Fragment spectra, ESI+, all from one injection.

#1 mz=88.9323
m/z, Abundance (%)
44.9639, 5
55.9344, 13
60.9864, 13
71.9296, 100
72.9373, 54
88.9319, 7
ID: Reads as inorganic or metal-containing ion. It comes off at 5.0 min.

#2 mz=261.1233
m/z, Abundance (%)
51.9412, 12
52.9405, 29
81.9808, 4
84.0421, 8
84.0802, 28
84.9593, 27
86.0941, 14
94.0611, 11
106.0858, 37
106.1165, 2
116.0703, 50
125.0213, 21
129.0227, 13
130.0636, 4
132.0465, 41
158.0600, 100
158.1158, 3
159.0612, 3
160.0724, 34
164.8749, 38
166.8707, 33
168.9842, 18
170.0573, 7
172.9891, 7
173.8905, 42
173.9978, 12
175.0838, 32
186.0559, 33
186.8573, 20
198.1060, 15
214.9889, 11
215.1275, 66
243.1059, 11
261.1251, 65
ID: Fragments with one fitting formula: 116.0703 C5H10NO2+, 106.0858 C4H12NO2+, 84.0802 C5H10N+. No formula scored well. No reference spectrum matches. It comes off at 5.0 min.

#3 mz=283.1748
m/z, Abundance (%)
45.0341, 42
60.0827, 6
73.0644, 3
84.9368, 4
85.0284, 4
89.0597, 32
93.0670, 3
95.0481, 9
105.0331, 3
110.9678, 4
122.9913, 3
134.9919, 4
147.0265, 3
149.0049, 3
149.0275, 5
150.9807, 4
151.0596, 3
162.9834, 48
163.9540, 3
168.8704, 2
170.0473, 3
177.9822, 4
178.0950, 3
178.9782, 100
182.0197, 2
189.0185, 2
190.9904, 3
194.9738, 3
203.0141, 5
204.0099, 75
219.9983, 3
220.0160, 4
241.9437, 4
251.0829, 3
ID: The ion is C12H27O7+. A better scan would help confirm this. Some main peaks are unassigned, so the spectrum may be mixed. It comes off at 5.2 min.

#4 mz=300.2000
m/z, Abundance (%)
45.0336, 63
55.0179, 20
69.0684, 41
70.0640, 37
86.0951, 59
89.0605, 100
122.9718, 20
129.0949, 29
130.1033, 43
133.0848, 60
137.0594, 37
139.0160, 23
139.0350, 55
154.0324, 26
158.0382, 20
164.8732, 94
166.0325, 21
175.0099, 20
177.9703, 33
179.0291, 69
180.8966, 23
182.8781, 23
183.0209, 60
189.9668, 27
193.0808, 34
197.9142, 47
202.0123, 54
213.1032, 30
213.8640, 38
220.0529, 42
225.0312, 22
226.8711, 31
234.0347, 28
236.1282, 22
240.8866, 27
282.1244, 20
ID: Fragments with one fitting formula: 55.0179 C3H3O+, 45.0336 C2H5O+. No formula scored well. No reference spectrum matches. It comes off at 5.2 min.

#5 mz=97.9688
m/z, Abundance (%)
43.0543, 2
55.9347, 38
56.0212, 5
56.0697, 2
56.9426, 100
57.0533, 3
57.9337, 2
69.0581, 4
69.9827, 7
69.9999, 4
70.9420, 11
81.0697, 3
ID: Reads as inorganic or metal-containing ion. It comes off at 5.5 min.

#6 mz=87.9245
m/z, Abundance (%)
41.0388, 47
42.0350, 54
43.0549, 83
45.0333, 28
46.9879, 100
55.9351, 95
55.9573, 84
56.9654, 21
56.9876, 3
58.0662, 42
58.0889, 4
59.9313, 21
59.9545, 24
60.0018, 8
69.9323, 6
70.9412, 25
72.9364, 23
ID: Reads as inorganic or metal-containing ion. It comes off at 5.5 min.

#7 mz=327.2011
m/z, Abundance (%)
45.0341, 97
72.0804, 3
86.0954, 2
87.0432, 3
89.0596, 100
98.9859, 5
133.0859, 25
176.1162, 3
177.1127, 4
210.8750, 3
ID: Tentatively heptaethylene glycol, OCCOCCOCCOCCOCCOCCOCCO (C14H30O8, [M+H]+). Likely class: Organooxygen compounds. It comes off at 5.6 min.
Chance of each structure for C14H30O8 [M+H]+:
- heptaethylene glycol, OCCOCCOCCOCCOCCOCCOCCO: 0.52
- something else: 0.48
Peak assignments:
- m/z 45.0341 C2H5O+
- m/z 89.0596 C4H9O2+
- m/z 133.0859 C6H13O3+

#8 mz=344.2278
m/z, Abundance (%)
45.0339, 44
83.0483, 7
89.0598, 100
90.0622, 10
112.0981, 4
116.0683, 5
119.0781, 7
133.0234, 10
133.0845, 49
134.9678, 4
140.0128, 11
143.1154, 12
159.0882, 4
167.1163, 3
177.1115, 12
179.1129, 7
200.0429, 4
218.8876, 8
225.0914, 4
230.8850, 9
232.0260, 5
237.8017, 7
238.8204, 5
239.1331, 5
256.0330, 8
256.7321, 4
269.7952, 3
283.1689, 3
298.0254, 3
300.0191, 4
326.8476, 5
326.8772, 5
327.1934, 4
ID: Best structure, with high confidence: heptaethylene glycol, OCCOCCOCCOCCOCCOCCOCCO (C14H30O8, [M+NH4]+). Likely class: Organooxygen compounds. A better scan would help confirm this. It comes off at 5.6 min.
Chance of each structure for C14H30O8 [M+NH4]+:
- heptaethylene glycol, OCCOCCOCCOCCOCCOCCOCCO: 0.91
- something else: 0.09
Peak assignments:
- m/z 45.0339 C2H5O+
- m/z 83.0483 C5H7O+
- m/z 89.0598 C4H9O2+ (*CCOCCO)
- m/z 177.1115 C8H17O4+ (*CCOCCOCCOCCO)

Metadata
Organism: Homo sapiens
Mass spectrometer: 6545 Q-TOF LC/MS
Dataset: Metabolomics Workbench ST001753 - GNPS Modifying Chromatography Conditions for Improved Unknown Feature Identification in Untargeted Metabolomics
